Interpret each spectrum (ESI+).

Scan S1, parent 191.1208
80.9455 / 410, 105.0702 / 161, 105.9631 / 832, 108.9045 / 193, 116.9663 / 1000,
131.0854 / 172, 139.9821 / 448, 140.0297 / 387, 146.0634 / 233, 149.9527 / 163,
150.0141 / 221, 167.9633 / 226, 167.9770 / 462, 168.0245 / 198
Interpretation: Mass differences fit C2H7N to 146.0634. Formula: undetermined. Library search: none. Eluted at 7.2 min.

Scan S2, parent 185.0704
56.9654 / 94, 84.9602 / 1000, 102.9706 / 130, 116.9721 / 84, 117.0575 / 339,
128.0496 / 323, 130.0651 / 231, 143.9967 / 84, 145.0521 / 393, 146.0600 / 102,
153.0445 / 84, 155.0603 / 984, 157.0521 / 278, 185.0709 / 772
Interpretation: Mass differences fit CH2O to 155.0603. Fragments with one fitting formula: 130.0651 C9H8N+, 128.0496 C9H6N+. Commonly read as 130.0651 (indole methylene), though other structures fit. Formula: undetermined. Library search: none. Eluted at 7.2 min.

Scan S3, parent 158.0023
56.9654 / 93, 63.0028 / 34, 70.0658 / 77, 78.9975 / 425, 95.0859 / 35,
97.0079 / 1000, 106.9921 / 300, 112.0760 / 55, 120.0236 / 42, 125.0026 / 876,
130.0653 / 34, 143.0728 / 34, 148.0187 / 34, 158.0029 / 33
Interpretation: Formula: undetermined. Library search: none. Eluted at 7.2 min.

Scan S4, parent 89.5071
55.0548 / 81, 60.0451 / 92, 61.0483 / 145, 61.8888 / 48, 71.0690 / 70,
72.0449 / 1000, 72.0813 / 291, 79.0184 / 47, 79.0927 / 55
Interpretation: Formula: undetermined. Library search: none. Eluted at 7.3 min.

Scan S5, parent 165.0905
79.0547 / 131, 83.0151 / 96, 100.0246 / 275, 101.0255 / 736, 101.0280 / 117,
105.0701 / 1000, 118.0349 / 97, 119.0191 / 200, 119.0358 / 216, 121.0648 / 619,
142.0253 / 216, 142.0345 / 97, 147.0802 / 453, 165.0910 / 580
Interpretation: C10H13O2+; most likely C10H12O2 as [M+H]+. No structure assigned. Estimated probability 0.74. Eluted at 7.2 min.
Possible structures for C10H12O2 [M+H]+ (probability): 1-phenylethyl acetate, CC(=O)OC(C)c1ccccc1: 0.17 | 4-Methylbenzyl acetate, CC(=O)OCc1ccc(C)cc1: 0.06 | o-Methylbenzyl acetate, CC(=O)OCc1ccccc1C: 0.03 | 3-Phenylbutanoic acid, CC(CC(=O)O)c1ccccc1: 0.03 | other: 0.71
Fragment ions: m/z 79.0547 C6H7+ loss of C4H6O2 | m/z 105.0701 C8H9+ loss of C2H4O2 | m/z 121.0648 C8H9O+ loss of C2H4O | m/z 147.0802 C10H11O+ loss of H2O | m/z 165.0910 precursor

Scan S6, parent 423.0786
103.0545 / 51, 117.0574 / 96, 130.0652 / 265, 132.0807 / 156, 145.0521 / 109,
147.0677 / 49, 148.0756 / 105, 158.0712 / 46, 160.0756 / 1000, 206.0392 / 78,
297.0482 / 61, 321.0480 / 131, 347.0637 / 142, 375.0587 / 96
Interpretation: Fragments with one fitting formula: 132.0807 C9H10N+, 130.0652 C9H8N+, 103.0545 C8H7+. Commonly read as 130.0652 (indole methylene), though other structures fit. Tentative formulas, best first: C17H19N4O5S2+ (100% of fragment height). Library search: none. Eluted at 7.2 min.

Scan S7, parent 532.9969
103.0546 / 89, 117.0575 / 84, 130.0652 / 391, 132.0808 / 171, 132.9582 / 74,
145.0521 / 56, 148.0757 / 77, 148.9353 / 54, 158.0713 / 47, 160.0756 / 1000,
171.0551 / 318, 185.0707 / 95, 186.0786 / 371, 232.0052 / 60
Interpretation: Fragments with one fitting formula: 132.0808 C9H10N+, 130.0652 C9H8N+, 103.0546 C8H7+. Commonly read as 130.0652 (indole methylene), though other structures fit. Formula: undetermined. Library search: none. Eluted at 7.2 min.

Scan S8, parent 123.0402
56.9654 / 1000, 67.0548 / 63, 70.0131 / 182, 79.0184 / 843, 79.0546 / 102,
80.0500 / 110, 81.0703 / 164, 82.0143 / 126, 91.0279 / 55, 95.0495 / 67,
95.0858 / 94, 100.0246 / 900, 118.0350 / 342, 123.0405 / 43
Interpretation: Formula: undetermined. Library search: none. Eluted at 7.2 min.

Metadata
Organism: Arabidopsis thaliana
Mass spectrometer: Q Exactive
Method: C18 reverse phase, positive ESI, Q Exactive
Time: 6 h after wounding
Extract: methanol-water (1:1)
Genotype: sulfotransferase 2a mutant
Setting: far-red enriched light
Material: leaves
Treatment: wounding
Study: Athaliana WT mutant 0-6h positive mode
